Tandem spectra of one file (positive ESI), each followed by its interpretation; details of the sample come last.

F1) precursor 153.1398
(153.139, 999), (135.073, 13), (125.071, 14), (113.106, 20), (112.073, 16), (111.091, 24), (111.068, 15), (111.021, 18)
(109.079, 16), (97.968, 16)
Composition C9H17N2+; not identified further. This scan alone may not settle the call. RT = 597 s

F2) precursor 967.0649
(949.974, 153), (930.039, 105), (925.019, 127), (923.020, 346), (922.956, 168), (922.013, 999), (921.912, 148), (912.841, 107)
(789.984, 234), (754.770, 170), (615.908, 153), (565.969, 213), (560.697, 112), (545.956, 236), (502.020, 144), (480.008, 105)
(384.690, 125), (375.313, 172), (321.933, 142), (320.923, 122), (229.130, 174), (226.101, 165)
Neutral losses: C3H6 to 925.019, C2H7N to 922.013. RT = 415 s

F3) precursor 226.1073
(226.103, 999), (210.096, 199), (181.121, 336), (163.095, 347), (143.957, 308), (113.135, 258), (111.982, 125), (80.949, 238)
Tentative composition C9H17NNaO4+. Another ion of the same compound would help confirm this. RT = 171 s

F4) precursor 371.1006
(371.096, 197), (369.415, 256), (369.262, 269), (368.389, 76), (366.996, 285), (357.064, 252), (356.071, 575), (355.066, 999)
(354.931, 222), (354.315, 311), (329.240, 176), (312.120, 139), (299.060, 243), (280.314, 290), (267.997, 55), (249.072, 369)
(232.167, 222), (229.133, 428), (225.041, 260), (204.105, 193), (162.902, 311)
Tentative composition C16H19O10+. May be an in-source fragment. Some main peaks are unassigned, so the spectrum may be mixed. RT = 496 s

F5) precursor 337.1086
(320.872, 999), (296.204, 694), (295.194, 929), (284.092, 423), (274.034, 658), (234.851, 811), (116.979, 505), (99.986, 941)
Composition C18H18NaO5+; not identified further. Another ion of the same compound would help confirm this. RT = 328 s

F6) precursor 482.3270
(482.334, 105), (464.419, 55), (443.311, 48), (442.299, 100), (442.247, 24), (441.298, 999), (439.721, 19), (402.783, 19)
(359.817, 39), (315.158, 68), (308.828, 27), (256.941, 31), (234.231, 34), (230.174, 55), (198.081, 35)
Formula candidates: C30H44NO4+ 0.41; C27H48NO4S+ 0.14. RT = 529 s

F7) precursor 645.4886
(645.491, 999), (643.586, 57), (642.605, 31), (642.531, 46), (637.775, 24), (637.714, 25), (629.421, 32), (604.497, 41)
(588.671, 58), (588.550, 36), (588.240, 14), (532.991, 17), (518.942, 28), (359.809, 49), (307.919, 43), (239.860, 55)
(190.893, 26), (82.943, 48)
Composition C34H70NaO9+; not identified further. Another ion of the same compound would help confirm this. RT = 514 s

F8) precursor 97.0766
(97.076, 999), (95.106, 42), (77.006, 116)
Tentative composition C5H9N2+. May be an in-source fragment. RT = 598 s

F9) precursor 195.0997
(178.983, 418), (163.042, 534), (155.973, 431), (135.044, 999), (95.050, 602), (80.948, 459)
Composition C11H15O3+; not identified further. This scan alone may not settle the call. RT = 316 s

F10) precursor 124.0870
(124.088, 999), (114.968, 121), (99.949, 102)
Composition C6H10N3+; not identified further. This scan alone may not settle the call. RT = 423 s

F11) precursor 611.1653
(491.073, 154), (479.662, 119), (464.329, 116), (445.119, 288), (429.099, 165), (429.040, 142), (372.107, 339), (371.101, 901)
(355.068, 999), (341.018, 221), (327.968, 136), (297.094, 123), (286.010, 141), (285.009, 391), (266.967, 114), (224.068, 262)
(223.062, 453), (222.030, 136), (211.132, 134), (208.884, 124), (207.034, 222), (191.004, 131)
Tentative composition C27H31O16+. Another ion of the same compound would help confirm this. (p = 0.71). RT = 495 s.
Peaks:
- 445.119 C15H25O15+
- 371.101 C16H19O10+
- 341.018 C6H13O16+
- 297.094 C14H17O7+
- 285.009 C7H9O12+
- 223.062 C11H11O5+
- 211.132 C12H19O3+
- 191.004 C2H7O10+

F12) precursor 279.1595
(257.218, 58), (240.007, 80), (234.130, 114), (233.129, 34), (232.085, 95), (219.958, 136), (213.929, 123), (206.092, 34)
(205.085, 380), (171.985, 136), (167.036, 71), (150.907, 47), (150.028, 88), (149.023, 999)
Likely formula C16H22O4 ([M+H]+, ion C16H23O4+). Likely class: Benzene and substituted derivatives. This scan alone may not settle the call. (p = 0.93). RT = 381 s.
Chance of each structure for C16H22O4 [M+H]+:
- Dibutyl phthalate, CCCCOC(=O)c1ccccc1C(=O)OCCCC 0.10
- not listed 0.90
Peaks:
- 205.085 C12H13O3+
- 149.023 C8H5O3+

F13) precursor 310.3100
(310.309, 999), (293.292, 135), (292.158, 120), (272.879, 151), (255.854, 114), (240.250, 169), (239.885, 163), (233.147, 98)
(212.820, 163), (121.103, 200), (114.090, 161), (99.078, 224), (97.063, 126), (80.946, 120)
Tentative composition C20H40NO+. This scan alone may not settle the call. Some main peaks are unassigned, so the spectrum may be mixed. RT = 470 s

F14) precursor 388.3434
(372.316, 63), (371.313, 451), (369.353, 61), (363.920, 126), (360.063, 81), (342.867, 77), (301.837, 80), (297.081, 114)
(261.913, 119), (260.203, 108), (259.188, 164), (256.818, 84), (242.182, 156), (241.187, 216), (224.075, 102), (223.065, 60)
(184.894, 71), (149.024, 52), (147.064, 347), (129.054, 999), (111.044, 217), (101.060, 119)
Tentative composition C22H46NO4+. Another ion of the same compound would help confirm this. (p = 0.83). RT = 505 s.
Peaks:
- 371.313 C22H43O4+
- 259.188 C14H27O4+
- 147.064 C6H11O4+
- 129.054 C6H9O3+
- 111.044 C6H7O2+
- 101.060 C5H9O2+

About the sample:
Mass spectrometer: maXis
This injection: run type: blank
Project: skin swabs
Tags: skin swabs, lesions
